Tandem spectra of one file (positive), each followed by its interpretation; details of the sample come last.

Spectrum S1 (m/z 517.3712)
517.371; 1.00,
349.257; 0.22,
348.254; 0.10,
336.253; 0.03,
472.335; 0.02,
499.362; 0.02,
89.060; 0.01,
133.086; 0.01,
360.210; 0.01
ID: [M+Na]+ of C26H54O8; a weak lead is Dodecylheptaglycol, CCCCCCCCCCCCOCCOCCOCCOCCOCCOCCOCCO or something close to it. Another ion of the same compound would help confirm this. Estimated probability 0.53. It comes off at 329 s.
Peaks:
  m/z 89.060 C4H9O2+
  m/z 133.086 C6H13O3+
  m/z 349.257 C18H37O6+
  m/z 499.362 C26H52NaO7+
  m/z 517.371 C26H54NaO8+ (precursor)

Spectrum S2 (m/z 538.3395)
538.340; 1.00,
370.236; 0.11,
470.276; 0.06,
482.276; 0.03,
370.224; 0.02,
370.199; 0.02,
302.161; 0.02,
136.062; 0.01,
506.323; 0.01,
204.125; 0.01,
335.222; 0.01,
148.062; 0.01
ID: Losses from the precursor: C4H8 to 482.276, C5H8 to 470.276. By mass alone: 136.062 C5H6N5+. No formula scored well. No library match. It comes off at 324 s.

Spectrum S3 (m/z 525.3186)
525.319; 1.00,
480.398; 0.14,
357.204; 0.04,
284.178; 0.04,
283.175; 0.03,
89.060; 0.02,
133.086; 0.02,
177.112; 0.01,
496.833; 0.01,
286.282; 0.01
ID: The ion is C30H46NaO6+. Another ion of the same compound would help confirm this. It comes off at 346 s.

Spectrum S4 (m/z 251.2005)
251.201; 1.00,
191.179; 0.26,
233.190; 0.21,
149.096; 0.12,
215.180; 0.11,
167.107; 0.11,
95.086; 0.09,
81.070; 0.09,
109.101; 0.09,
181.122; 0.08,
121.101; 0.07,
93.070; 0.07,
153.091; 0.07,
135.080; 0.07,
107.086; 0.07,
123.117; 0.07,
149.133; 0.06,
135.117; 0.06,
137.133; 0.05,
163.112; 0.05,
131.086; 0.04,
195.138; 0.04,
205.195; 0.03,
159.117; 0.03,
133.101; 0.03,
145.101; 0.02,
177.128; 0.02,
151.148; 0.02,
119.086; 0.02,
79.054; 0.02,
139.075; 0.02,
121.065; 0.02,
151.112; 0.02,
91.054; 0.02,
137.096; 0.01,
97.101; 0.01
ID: A weak lead: FA 16:3, C16H26O2, [M+H]+. Estimated probability 0.57. It comes off at 292 s.
Peaks:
  m/z 79.054 C6H7+
  m/z 81.070 C6H9+
  m/z 91.054 C7H7+
  m/z 93.070 C7H9+
  m/z 95.086 C7H11+
  m/z 97.101 C7H13+
  m/z 107.086 C8H11+
  m/z 109.101 C8H13+
  m/z 119.086 C9H11+
  m/z 121.065 C8H9O+
  m/z 121.101 C9H13+
  m/z 123.117 C9H15+
  m/z 131.086 C10H11+
  m/z 133.101 C10H13+
  m/z 135.080 C9H11O+
  m/z 135.117 C10H15+
  m/z 137.096 C9H13O+
  m/z 137.133 C10H17+
  m/z 139.075 C8H11O2+
  m/z 149.096 C10H13O+
  m/z 149.133 C11H17+
  m/z 151.112 C10H15O+
  m/z 151.148 C11H19+
  m/z 153.091 C9H13O2+
  m/z 163.112 C11H15O+
  m/z 167.107 C10H15O2+
  m/z 177.128 C12H17O+
  m/z 181.122 C11H17O2+
  m/z 191.179 C14H23+
  m/z 195.138 C12H19O2+
  m/z 205.195 C15H25+
  m/z 215.180 C16H23+
  m/z 233.190 C16H25O+
  m/z 251.201 C16H27O2+ (precursor)

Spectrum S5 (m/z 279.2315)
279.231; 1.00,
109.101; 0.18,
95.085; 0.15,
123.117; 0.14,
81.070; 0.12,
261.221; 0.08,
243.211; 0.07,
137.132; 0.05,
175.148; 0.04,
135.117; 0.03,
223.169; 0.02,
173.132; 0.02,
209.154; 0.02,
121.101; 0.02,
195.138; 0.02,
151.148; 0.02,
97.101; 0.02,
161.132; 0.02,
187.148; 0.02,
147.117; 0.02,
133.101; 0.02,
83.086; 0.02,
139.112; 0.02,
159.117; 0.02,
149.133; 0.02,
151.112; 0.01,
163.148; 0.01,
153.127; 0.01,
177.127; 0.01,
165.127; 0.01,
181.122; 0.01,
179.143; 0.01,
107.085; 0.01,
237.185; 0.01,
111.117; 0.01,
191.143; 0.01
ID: Probably FA 18:3, C18H30O2, as [M+H]+. Estimated probability 0.81. It comes off at 256 s.
Peaks:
  m/z 81.070 C6H9+
  m/z 83.086 C6H11+
  m/z 95.085 C7H11+
  m/z 97.101 C7H13+
  m/z 107.085 C8H11+
  m/z 109.101 C8H13+
  m/z 111.117 C8H15+
  m/z 121.101 C9H13+
  m/z 123.117 C9H15+
  m/z 133.101 C10H13+
  m/z 135.117 C10H15+
  m/z 137.132 C10H17+
  m/z 139.112 C9H15O+
  m/z 147.117 C11H15+
  m/z 149.133 C11H17+
  m/z 151.112 C10H15O+
  m/z 151.148 C11H19+
  m/z 153.127 C10H17O+
  m/z 161.132 C12H17+
  m/z 163.148 C12H19+
  m/z 165.127 C11H17O+
  m/z 175.148 C13H19+
  m/z 177.127 C12H17O+
  m/z 179.143 C12H19O+
  m/z 181.122 C11H17O2+
  m/z 191.143 C13H19O+
  m/z 195.138 C12H19O2+
  m/z 209.154 C13H21O2+
  m/z 223.169 C14H23O2+
  m/z 237.185 C15H25O2+
  m/z 243.211 C18H27+
  m/z 261.221 C18H29O+
  m/z 279.231 C18H31O2+ (precursor)

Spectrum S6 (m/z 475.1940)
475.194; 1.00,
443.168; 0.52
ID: Ion formula probably C23H32NaO9+. Estimated probability 0.77. It comes off at 241 s.
Peaks:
  m/z 443.168 C22H28NaO8+
  m/z 475.194 C23H32NaO9+ (precursor)

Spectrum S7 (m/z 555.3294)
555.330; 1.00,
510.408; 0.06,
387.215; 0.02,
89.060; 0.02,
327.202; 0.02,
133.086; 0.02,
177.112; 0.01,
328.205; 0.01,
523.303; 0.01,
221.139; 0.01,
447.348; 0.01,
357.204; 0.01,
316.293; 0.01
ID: Losses from the precursor: CH4O to 523.303. By mass alone: 133.086 C6H13O3+, 89.060 C4H9O2+. No formula scored well. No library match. It comes off at 342 s.

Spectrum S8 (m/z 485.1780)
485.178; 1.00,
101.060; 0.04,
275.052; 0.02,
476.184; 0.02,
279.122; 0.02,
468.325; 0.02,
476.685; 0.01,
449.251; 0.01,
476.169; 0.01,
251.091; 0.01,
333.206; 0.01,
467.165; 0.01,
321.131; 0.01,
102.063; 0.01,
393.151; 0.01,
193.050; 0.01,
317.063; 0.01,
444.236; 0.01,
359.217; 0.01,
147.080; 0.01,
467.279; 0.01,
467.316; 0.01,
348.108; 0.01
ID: Ion formula probably C24H30NaO9+. Estimated probability 0.54. It comes off at 258 s.
Peaks:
  m/z 101.060 C5H9O2+
  m/z 147.080 C10H11O+
  m/z 193.050 C10H9O4+
  m/z 251.091 C13H15O5+
  m/z 275.052 C12H12NaO6+
  m/z 279.122 C15H19O5+
  m/z 317.063 C14H14NaO7+
  m/z 321.131 C15H22NaO6+
  m/z 333.206 C20H29O4+
  m/z 393.151 C18H26NaO8+
  m/z 485.178 C24H30NaO9+ (precursor)

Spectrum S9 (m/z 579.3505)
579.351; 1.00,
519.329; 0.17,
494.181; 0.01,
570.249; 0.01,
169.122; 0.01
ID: Ion formula probably C30H52NaO9+. Estimated probability 0.81. It comes off at 269 s.
Peaks:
  m/z 519.329 C28H48NaO7+
  m/z 579.351 C30H52NaO9+ (precursor)
Structure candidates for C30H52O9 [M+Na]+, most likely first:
  12% CCC(O)C(C)C(O)C(O)CC(C)CCC=C(C)C1OC(=O)CC(O)CCC(C)(O)C(OC(C)=O)C=CC1C
  88% other

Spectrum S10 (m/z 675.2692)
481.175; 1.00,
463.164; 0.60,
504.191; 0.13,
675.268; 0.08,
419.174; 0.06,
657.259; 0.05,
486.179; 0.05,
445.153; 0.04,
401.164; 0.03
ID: Formula candidates: C40H39N2O8+, score 0.30. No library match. It comes off at 235 s.

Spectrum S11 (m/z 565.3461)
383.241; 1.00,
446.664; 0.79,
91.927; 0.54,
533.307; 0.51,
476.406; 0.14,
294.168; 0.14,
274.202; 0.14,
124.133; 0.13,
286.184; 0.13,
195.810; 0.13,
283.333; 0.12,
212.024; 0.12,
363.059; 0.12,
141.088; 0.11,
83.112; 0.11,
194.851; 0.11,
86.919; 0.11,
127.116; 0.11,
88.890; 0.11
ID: Ion formula probably C28H50N2NaO8+. Another ion of the same compound would help confirm this. It comes off at 230 s.

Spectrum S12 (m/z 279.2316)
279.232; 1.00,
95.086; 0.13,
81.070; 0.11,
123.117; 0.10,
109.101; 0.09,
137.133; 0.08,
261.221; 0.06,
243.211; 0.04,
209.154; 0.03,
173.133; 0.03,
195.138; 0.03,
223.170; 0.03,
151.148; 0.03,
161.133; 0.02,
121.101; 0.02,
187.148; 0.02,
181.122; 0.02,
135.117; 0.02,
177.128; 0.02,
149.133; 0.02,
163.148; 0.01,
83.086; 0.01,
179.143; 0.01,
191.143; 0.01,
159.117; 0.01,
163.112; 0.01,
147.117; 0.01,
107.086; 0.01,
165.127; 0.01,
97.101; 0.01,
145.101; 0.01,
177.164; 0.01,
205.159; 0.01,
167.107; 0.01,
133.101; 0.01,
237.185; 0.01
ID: Probably FA 18:3, C18H30O2, as [M+H]+. Estimated probability 0.82. It comes off at 323 s.
Peaks:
  m/z 81.070 C6H9+
  m/z 83.086 C6H11+
  m/z 95.086 C7H11+
  m/z 97.101 C7H13+
  m/z 107.086 C8H11+
  m/z 109.101 C8H13+
  m/z 121.101 C9H13+
  m/z 123.117 C9H15+
  m/z 133.101 C10H13+
  m/z 135.117 C10H15+
  m/z 137.133 C10H17+
  m/z 145.101 C11H13+
  m/z 147.117 C11H15+
  m/z 149.133 C11H17+
  m/z 151.148 C11H19+
  m/z 161.133 C12H17+
  m/z 163.112 C11H15O+
  m/z 163.148 C12H19+
  m/z 165.127 C11H17O+
  m/z 167.107 C10H15O2+
  m/z 177.128 C12H17O+
  m/z 177.164 C13H21+
  m/z 179.143 C12H19O+
  m/z 181.122 C11H17O2+
  m/z 191.143 C13H19O+
  m/z 195.138 C12H19O2+
  m/z 205.159 C14H21O+
  m/z 209.154 C13H21O2+
  m/z 223.170 C14H23O2+
  m/z 237.185 C15H25O2+
  m/z 243.211 C18H27+
  m/z 261.221 C18H29O+
  m/z 279.232 C18H31O2+ (precursor)

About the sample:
Source: Methylobacter tundripaludum
Acquired on: Q-Exactive
Preparation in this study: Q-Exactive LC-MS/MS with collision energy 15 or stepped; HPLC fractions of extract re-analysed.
Study design: Non-targeted MS/MS screening of natural products from the methanotroph Methylobacter tundripaludum. Wild type, a knockout mutant and 15N-labelled cultures were analysed, along with chromatographic fractions for structure elucidation.
Run details: method: collision energy 15
Dataset: Methylobacter Natural Product Discovery
Keywords: Natural Products, Mass spectrometry, MS/MS, Discovery
Accession: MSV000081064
